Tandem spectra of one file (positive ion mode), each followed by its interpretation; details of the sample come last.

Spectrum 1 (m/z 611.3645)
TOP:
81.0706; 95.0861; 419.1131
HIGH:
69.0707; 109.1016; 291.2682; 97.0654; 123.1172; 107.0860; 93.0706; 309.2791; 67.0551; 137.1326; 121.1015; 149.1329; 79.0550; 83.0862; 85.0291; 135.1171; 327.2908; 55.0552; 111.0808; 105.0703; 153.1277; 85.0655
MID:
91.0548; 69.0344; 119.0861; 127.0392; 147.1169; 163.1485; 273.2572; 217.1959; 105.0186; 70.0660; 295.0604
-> Ion formula probably C29H55O13+. Estimated probability 0.64. CE 27.5.
Fragment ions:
m/z 327.2908 C20H39O3+
m/z 309.2791 C20H37O2+
m/z 291.2682 C20H35O+
m/z 217.1959 C16H25+
m/z 163.1485 C12H19+
m/z 153.1277 C10H17O+
m/z 149.1329 C11H17+
m/z 147.1169 C11H15+
m/z 137.1326 C10H17+
m/z 135.1171 C10H15+
m/z 127.0392 C6H7O3+
m/z 123.1172 C9H15+
m/z 121.1015 C9H13+
m/z 119.0861 C9H11+
m/z 111.0808 C7H11O+
m/z 109.1016 C8H13+
m/z 107.0860 C8H11+
m/z 105.0703 C8H9+
m/z 105.0186 C3H5O4+
m/z 97.0654 C6H9O+
m/z 95.0861 C7H11+
m/z 93.0706 C7H9+
m/z 91.0548 C7H7+
m/z 85.0655 C5H9O+
m/z 85.0291 C4H5O2+
m/z 83.0862 C6H11+
m/z 81.0706 C6H9+
m/z 79.0550 C6H7+
m/z 69.0707 C5H9+
m/z 69.0344 C4H5O+
m/z 67.0551 C5H7+
m/z 55.0552 C4H7+

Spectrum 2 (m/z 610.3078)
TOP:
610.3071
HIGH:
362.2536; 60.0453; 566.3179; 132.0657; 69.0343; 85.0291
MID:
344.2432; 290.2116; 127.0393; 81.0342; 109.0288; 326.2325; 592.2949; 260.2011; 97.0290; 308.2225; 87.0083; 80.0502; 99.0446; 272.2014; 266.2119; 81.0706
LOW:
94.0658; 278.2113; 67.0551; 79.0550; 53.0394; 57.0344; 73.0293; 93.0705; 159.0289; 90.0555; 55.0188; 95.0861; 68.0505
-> Likely formula C27H47NO14 ([M+H]+, ion C27H48NO14+). Estimated probability 0.99. CE 27.5.
Fragment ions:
m/z 610.3071 C27H48NO14+ (precursor)
m/z 566.3179 C26H48NO12+ (loss of CO2)
m/z 344.2432 C18H34NO5+
m/z 308.2225 C18H30NO3+
m/z 290.2116 C18H28NO2+
m/z 272.2014 C18H26NO+
m/z 266.2119 C16H28NO2+
m/z 260.2011 C17H26NO+
m/z 159.0289 C6H7O5+
m/z 132.0657 C5H10NO3+
m/z 127.0393 C6H7O3+
m/z 109.0288 C6H5O2+
m/z 99.0446 C5H7O2+
m/z 97.0290 C5H5O2+
m/z 95.0861 C7H11+
m/z 94.0658 C6H8N+
m/z 93.0705 C7H9+
m/z 90.0555 C3H8NO2+
m/z 87.0083 C3H3O3+
m/z 85.0291 C4H5O2+
m/z 81.0706 C6H9+
m/z 81.0342 C5H5O+
m/z 80.0502 C5H6N+
m/z 79.0550 C6H7+
m/z 73.0293 C3H5O2+
m/z 69.0343 C4H5O+
m/z 68.0505 C4H6N+
m/z 67.0551 C5H7+
m/z 60.0453 C2H6NO+
m/z 57.0344 C3H5O+
m/z 55.0188 C3H3O+
m/z 53.0394 C4H5+

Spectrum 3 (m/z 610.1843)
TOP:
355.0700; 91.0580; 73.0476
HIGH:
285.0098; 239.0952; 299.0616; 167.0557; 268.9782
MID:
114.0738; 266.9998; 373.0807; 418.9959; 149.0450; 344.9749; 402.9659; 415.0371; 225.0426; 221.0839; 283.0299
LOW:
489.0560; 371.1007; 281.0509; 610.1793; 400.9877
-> Reads as siloxane background ion. Estimated probability 0.95. CE 27.5.

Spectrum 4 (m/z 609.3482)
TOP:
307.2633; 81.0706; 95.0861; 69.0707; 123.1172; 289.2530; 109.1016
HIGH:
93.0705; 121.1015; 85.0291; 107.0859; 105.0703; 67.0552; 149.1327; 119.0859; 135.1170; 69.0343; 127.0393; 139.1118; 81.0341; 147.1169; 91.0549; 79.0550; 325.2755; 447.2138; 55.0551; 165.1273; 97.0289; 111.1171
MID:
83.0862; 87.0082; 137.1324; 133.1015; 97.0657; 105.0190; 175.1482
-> Likely formula C29H52O13 ([M+H]+, ion C29H53O13+). Estimated probability 0.80. CE 27.5.
Fragment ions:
m/z 325.2755 C20H37O3+
m/z 307.2633 C20H35O2+
m/z 289.2530 C20H33O+
m/z 175.1482 C13H19+
m/z 165.1273 C11H17O+
m/z 149.1327 C11H17+
m/z 147.1169 C11H15+
m/z 139.1118 C9H15O+
m/z 137.1324 C10H17+
m/z 135.1170 C10H15+
m/z 133.1015 C10H13+
m/z 127.0393 C6H7O3+
m/z 123.1172 C9H15+
m/z 121.1015 C9H13+
m/z 119.0859 C9H11+
m/z 111.1171 C8H15+
m/z 109.1016 C8H13+
m/z 107.0859 C8H11+
m/z 105.0703 C8H9+
m/z 105.0190 C3H5O4+
m/z 97.0657 C6H9O+
m/z 97.0289 C5H5O2+
m/z 95.0861 C7H11+
m/z 93.0705 C7H9+
m/z 91.0549 C7H7+
m/z 87.0082 C3H3O3+
m/z 85.0291 C4H5O2+
m/z 83.0862 C6H11+
m/z 81.0706 C6H9+
m/z 81.0341 C5H5O+
m/z 79.0550 C6H7+
m/z 69.0707 C5H9+
m/z 69.0343 C4H5O+
m/z 67.0552 C5H7+
m/z 55.0551 C4H7+

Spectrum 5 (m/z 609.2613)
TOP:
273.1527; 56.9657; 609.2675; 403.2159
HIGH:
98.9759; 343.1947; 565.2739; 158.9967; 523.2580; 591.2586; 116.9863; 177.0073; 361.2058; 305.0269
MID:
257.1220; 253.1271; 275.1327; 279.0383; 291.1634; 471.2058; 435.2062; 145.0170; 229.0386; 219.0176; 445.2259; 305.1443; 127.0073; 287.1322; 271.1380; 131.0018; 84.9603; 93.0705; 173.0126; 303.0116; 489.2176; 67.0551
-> Neutral losses: CO2 to 565.2739. Small ions: 93.0705 C7H9+. CE 27.5.

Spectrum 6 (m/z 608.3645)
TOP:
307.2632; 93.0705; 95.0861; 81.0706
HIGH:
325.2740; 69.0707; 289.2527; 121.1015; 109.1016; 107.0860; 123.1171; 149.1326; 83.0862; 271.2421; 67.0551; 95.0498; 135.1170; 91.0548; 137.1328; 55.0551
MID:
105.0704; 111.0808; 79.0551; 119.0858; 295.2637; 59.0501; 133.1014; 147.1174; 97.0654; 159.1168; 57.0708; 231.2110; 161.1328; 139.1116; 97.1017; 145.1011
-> Ion formula probably C29H54NO12+. Estimated probability 0.56. CE 27.5.
Fragment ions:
m/z 325.2740 C20H37O3+
m/z 307.2632 C20H35O2+
m/z 295.2637 C19H35O2+
m/z 289.2527 C20H33O+
m/z 271.2421 C20H31+
m/z 231.2110 C17H27+
m/z 161.1328 C12H17+
m/z 159.1168 C12H15+
m/z 149.1326 C11H17+
m/z 147.1174 C11H15+
m/z 145.1011 C11H13+
m/z 139.1116 C9H15O+
m/z 137.1328 C10H17+
m/z 135.1170 C10H15+
m/z 133.1014 C10H13+
m/z 123.1171 C9H15+
m/z 121.1015 C9H13+
m/z 119.0858 C9H11+
m/z 111.0808 C7H11O+
m/z 109.1016 C8H13+
m/z 107.0860 C8H11+
m/z 105.0704 C8H9+
m/z 97.1017 C7H13+
m/z 97.0654 C6H9O+
m/z 95.0861 C7H11+
m/z 95.0498 C6H7O+
m/z 93.0705 C7H9+
m/z 91.0548 C7H7+
m/z 83.0862 C6H11+
m/z 81.0706 C6H9+
m/z 79.0551 C6H7+
m/z 69.0707 C5H9+
m/z 67.0551 C5H7+
m/z 59.0501 C3H7O+
m/z 57.0708 C4H9+
m/z 55.0551 C4H7+

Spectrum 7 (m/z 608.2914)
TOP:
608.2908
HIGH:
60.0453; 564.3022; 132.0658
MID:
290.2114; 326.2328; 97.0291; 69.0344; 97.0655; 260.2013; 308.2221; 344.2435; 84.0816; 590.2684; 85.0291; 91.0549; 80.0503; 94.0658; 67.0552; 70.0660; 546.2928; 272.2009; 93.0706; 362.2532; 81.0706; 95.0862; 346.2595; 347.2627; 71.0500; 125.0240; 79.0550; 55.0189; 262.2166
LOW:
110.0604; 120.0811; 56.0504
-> Likely formula C27H45NO14 ([M+H]+, ion C27H46NO14+). Estimated probability 0.80. CE 27.5.
Fragment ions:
m/z 608.2908 C27H46NO14+ (precursor)
m/z 564.3022 C26H46NO12+ (loss of CO2)
m/z 546.2928 C26H44NO11+ (loss of CH2O3)
m/z 347.2627 C25H33N+•
m/z 346.2595 C18H36NO5+
m/z 344.2435 C18H34NO5+
m/z 326.2328 C18H32NO4+
m/z 308.2221 C18H30NO3+
m/z 272.2009 C18H26NO+
m/z 262.2166 C17H28NO+
m/z 260.2013 C17H26NO+
m/z 132.0658 C5H10NO3+
m/z 125.0240 C6H5O3+
m/z 120.0811 C8H10N+
m/z 110.0604 C6H8NO+
m/z 97.0655 C6H9O+
m/z 97.0291 C5H5O2+
m/z 95.0862 C7H11+
m/z 94.0658 C6H8N+
m/z 93.0706 C7H9+
m/z 91.0549 C7H7+
m/z 85.0291 C4H5O2+
m/z 84.0816 C5H10N+
m/z 81.0706 C6H9+
m/z 80.0503 C5H6N+
m/z 79.0550 C6H7+
m/z 71.0500 C4H7O+
m/z 70.0660 C4H8N+
m/z 69.0344 C4H5O+
m/z 67.0552 C5H7+
m/z 60.0453 C2H6NO+
m/z 56.0504 C3H6N+
m/z 55.0189 C3H3O+

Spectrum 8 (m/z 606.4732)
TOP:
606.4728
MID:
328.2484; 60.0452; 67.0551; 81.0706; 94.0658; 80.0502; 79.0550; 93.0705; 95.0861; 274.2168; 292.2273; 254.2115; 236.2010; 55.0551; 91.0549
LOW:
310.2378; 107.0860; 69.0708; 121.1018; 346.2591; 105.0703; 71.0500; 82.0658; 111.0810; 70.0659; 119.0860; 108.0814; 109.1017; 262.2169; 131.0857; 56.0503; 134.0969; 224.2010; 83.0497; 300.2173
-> Ion formula probably C36H64NO6+. Estimated probability 0.89. CE 27.5.
Fragment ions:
m/z 606.4728 C36H64NO6+ (precursor)
m/z 346.2591 C18H36NO5+
m/z 328.2484 C18H34NO4+
m/z 310.2378 C18H32NO3+
m/z 300.2173 C16H30NO4+
m/z 292.2273 C18H30NO2+
m/z 274.2168 C18H28NO+
m/z 262.2169 C17H28NO+
m/z 254.2115 C15H28NO2+
m/z 236.2010 C15H26NO+
m/z 224.2010 C14H26NO+
m/z 134.0969 C9H12N+
m/z 131.0857 C10H11+
m/z 121.1018 C9H13+
m/z 119.0860 C9H11+
m/z 111.0810 C7H11O+
m/z 109.1017 C8H13+
m/z 108.0814 C7H10N+
m/z 107.0860 C8H11+
m/z 105.0703 C8H9+
m/z 95.0861 C7H11+
m/z 94.0658 C6H8N+
m/z 93.0705 C7H9+
m/z 91.0549 C7H7+
m/z 83.0497 C5H7O+
m/z 82.0658 C5H8N+
m/z 81.0706 C6H9+
m/z 80.0502 C5H6N+
m/z 79.0550 C6H7+
m/z 71.0500 C4H7O+
m/z 70.0659 C4H8N+
m/z 69.0708 C5H9+
m/z 67.0551 C5H7+
m/z 60.0452 C2H6NO+
m/z 56.0503 C3H6N+
m/z 55.0551 C4H7+
Chance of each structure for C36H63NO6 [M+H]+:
CCCCCC=CCC=CCCCCCCCC(=O)NC(CO)C(=O)OCCCCCC(=O)OCCC=CCCCCC 0.10
other 0.90

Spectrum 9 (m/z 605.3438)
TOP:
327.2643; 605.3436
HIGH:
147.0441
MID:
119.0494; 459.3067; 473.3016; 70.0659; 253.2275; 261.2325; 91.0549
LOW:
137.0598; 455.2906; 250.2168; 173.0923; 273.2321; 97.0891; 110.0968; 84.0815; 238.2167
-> Ion formula probably C32H49N2O9+. Estimated probability 0.59. CE 27.5.
Fragment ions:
m/z 605.3436 C32H49N2O9+ (precursor)
m/z 473.3016 C27H41N2O5+
m/z 459.3067 C23H43N2O7+
m/z 327.2643 C18H35N2O3+
m/z 261.2325 C17H29N2+
m/z 253.2275 C15H29N2O+
m/z 147.0441 C9H7O2+
m/z 119.0494 C8H7O+
m/z 91.0549 C7H7+
m/z 70.0659 C4H8N+

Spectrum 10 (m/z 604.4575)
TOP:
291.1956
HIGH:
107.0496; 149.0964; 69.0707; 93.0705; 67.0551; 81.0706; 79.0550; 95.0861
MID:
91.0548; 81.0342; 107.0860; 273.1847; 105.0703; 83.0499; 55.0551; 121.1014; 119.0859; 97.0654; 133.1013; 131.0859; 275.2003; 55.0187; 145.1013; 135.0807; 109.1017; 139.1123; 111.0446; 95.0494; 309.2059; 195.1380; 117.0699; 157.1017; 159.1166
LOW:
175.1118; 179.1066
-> Likely formula C36H58O6 ([M+NH4]+, ion C36H62NO6+). Estimated probability 0.89. CE 27.5.
Fragment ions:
m/z 291.1956 C18H27O3+
m/z 195.1380 C12H19O2+
m/z 159.1166 C12H15+
m/z 157.1017 C12H13+
m/z 149.0964 C10H13O+
m/z 145.1013 C11H13+
m/z 139.1123 C9H15O+
m/z 135.0807 C9H11O+
m/z 133.1013 C10H13+
m/z 131.0859 C10H11+
m/z 121.1014 C9H13+
m/z 119.0859 C9H11+
m/z 117.0699 C9H9+
m/z 111.0446 C6H7O2+
m/z 109.1017 C8H13+
m/z 107.0860 C8H11+
m/z 107.0496 C7H7O+
m/z 105.0703 C8H9+
m/z 97.0654 C6H9O+
m/z 95.0861 C7H11+
m/z 95.0494 C6H7O+
m/z 93.0705 C7H9+
m/z 91.0548 C7H7+
m/z 83.0499 C5H7O+
m/z 81.0706 C6H9+
m/z 81.0342 C5H5O+
m/z 79.0550 C6H7+
m/z 69.0707 C5H9+
m/z 67.0551 C5H7+
m/z 55.0551 C4H7+
m/z 55.0187 C3H3O+

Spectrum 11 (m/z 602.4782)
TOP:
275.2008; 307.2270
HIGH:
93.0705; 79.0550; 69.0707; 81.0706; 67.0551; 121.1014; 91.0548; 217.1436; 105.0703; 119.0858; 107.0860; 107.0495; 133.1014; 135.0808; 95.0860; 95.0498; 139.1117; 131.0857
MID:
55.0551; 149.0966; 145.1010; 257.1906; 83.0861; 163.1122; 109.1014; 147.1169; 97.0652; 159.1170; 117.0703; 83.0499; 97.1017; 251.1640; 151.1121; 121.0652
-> Ion formula probably C37H64NO5+. Estimated probability 0.56. CE 27.5.
Fragment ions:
m/z 307.2270 C19H31O3+
m/z 275.2008 C18H27O2+
m/z 257.1906 C18H25O+
m/z 251.1640 C15H23O3+
m/z 217.1436 C11H21O4+
m/z 163.1122 C11H15O+
m/z 159.1170 C12H15+
m/z 151.1121 C10H15O+
m/z 149.0966 C10H13O+
m/z 147.1169 C11H15+
m/z 145.1010 C11H13+
m/z 139.1117 C9H15O+
m/z 135.0808 C9H11O+
m/z 133.1014 C10H13+
m/z 131.0857 C10H11+
m/z 121.1014 C9H13+
m/z 121.0652 C8H9O+
m/z 119.0858 C9H11+
m/z 117.0703 C9H9+
m/z 109.1014 C8H13+
m/z 107.0860 C8H11+
m/z 107.0495 C7H7O+
m/z 105.0703 C8H9+
m/z 97.1017 C7H13+
m/z 97.0652 C6H9O+
m/z 95.0860 C7H11+
m/z 95.0498 C6H7O+
m/z 93.0705 C7H9+
m/z 91.0548 C7H7+
m/z 83.0861 C6H11+
m/z 83.0499 C5H7O+
m/z 81.0706 C6H9+
m/z 79.0550 C6H7+
m/z 69.0707 C5H9+
m/z 67.0551 C5H7+
m/z 55.0551 C4H7+

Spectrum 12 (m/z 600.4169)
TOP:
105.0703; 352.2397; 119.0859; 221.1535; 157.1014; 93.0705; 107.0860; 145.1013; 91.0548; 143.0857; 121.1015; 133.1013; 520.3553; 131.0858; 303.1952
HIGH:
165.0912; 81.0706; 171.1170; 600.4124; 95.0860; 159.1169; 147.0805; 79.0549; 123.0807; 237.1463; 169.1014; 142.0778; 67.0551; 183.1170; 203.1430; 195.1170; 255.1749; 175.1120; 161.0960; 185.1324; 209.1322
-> Small ions: 171.1170 C13H15+, 169.1014 C13H13+, 159.1169 C12H15+, 157.1014 C12H13+, 147.0805 C10H11O+, 145.1013 C11H13+, 143.0857 C11H11+, 133.1013 C10H13+, 131.0858 C10H11+, 123.0807 C8H11O+, 121.1015 C9H13+, 119.0859 C9H11+, 107.0860 C8H11+, 105.0703 C8H9+, 95.0860 C7H11+, 93.0705 C7H9+, 91.0548 C7H7+, 81.0706 C6H9+, 79.0549 C6H7+. Often a marker: 91.0548 (benzyl or tropylium); isomers are possible. CE 27.5.

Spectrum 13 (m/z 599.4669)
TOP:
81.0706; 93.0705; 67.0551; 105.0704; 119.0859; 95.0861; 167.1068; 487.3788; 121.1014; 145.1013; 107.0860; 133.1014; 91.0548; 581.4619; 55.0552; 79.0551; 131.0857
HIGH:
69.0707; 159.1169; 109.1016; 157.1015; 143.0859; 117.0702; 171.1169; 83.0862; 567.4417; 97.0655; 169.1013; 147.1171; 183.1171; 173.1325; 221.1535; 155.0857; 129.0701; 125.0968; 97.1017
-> Ion formula probably C38H63O5+. CE 27.5.
Fragment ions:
m/z 567.4417 C37H59O4+ (loss of CH4O)
m/z 487.3788 C31H51O4+
m/z 221.1535 C14H21O2+
m/z 183.1171 C14H15+
m/z 173.1325 C13H17+
m/z 171.1169 C13H15+
m/z 169.1013 C13H13+
m/z 167.1068 C10H15O2+
m/z 159.1169 C12H15+
m/z 157.1015 C12H13+
m/z 155.0857 C12H11+
m/z 147.1171 C11H15+
m/z 145.1013 C11H13+
m/z 143.0859 C11H11+
m/z 133.1014 C10H13+
m/z 131.0857 C10H11+
m/z 129.0701 C10H9+
m/z 125.0968 C8H13O+
m/z 121.1014 C9H13+
m/z 119.0859 C9H11+
m/z 117.0702 C9H9+
m/z 109.1016 C8H13+
m/z 107.0860 C8H11+
m/z 105.0704 C8H9+
m/z 97.1017 C7H13+
m/z 97.0655 C6H9O+
m/z 95.0861 C7H11+
m/z 93.0705 C7H9+
m/z 91.0548 C7H7+
m/z 83.0862 C6H11+
m/z 81.0706 C6H9+
m/z 79.0551 C6H7+
m/z 69.0707 C5H9+
m/z 67.0551 C5H7+
m/z 55.0552 C4H7+

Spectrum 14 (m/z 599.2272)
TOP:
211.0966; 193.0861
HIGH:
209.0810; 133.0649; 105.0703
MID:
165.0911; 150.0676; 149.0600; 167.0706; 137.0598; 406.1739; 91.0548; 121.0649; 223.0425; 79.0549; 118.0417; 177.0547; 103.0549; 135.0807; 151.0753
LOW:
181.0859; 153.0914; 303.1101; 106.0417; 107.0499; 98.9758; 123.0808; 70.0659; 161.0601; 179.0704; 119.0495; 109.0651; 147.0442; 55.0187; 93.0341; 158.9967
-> Formula candidates: C35H35O9+ (94% of fragment height). The first would be C35H34O9 as [M+H]+. Assuming C35H35O9+: assigned ions: 211.0966 C11H15O4+, 209.0810 C11H13O4+, 193.0861 C11H13O3+, 177.0547 C10H9O3+, 167.0706 C9H11O3+, 165.0911 C10H13O2+, 151.0753 C9H11O2+, 149.0600 C9H9O2+, 137.0598 C8H9O2+, 135.0807 C9H11O+, 133.0649 C9H9O+, 121.0649 C8H9O+, 105.0703 C8H9+, 103.0549 C8H7+, 91.0548 C7H7+, 79.0549 C6H7+. CE 27.5.

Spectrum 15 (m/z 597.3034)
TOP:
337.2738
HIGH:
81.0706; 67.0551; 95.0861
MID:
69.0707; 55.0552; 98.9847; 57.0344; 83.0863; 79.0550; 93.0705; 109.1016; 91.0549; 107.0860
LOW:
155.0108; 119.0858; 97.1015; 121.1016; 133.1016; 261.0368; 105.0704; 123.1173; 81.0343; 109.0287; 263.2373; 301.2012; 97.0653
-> A weak lead: LPI 18:2, C27H49O12P, [M+H]+. Estimated probability 0.59. CE 27.5.
Fragment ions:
m/z 337.2738 C21H37O3+
m/z 109.1016 C8H13+
m/z 107.0860 C8H11+
m/z 98.9847 H4O4P+
m/z 95.0861 C7H11+
m/z 93.0705 C7H9+
m/z 91.0549 C7H7+
m/z 83.0863 C6H11+
m/z 81.0706 C6H9+
m/z 79.0550 C6H7+
m/z 69.0707 C5H9+
m/z 67.0551 C5H7+
m/z 57.0344 C3H5O+
m/z 55.0552 C4H7+

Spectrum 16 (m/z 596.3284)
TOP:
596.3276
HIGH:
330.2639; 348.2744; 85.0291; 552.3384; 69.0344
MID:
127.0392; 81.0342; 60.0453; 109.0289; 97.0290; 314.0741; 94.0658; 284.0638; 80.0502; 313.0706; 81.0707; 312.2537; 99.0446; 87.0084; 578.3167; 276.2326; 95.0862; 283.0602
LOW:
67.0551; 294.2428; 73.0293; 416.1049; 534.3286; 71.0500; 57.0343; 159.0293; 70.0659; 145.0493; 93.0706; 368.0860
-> Ion formula probably C27H50NO13+. Estimated probability 0.83. CE 27.5.
Fragment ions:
m/z 596.3276 C27H50NO13+ (precursor)
m/z 552.3384 C26H50NO11+ (loss of CO2)
m/z 534.3286 C26H48NO10+ (loss of CH2O3)
m/z 330.2639 C18H36NO4+
m/z 312.2537 C18H34NO3+
m/z 294.2428 C18H32NO2+
m/z 283.0602 C16H11O5+
m/z 276.2326 C18H30NO+
m/z 159.0293 C6H7O5+
m/z 145.0493 C6H9O4+
m/z 127.0392 C6H7O3+
m/z 109.0289 C6H5O2+
m/z 99.0446 C5H7O2+
m/z 97.0290 C5H5O2+
m/z 95.0862 C7H11+
m/z 94.0658 C6H8N+
m/z 93.0706 C7H9+
m/z 87.0084 C3H3O3+
m/z 85.0291 C4H5O2+
m/z 81.0707 C6H9+
m/z 81.0342 C5H5O+
m/z 80.0502 C5H6N+
m/z 73.0293 C3H5O2+
m/z 71.0500 C4H7O+
m/z 70.0659 C4H8N+
m/z 69.0344 C4H5O+
m/z 67.0551 C5H7+
m/z 60.0453 C2H6NO+
m/z 57.0343 C3H5O+

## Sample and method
Study organism: Broussonetia papyrifera
Instrument: Q Exactive
Dataset: Reference metabolome of Broussonetia papyrifera, several tissues, redundant spectra removed
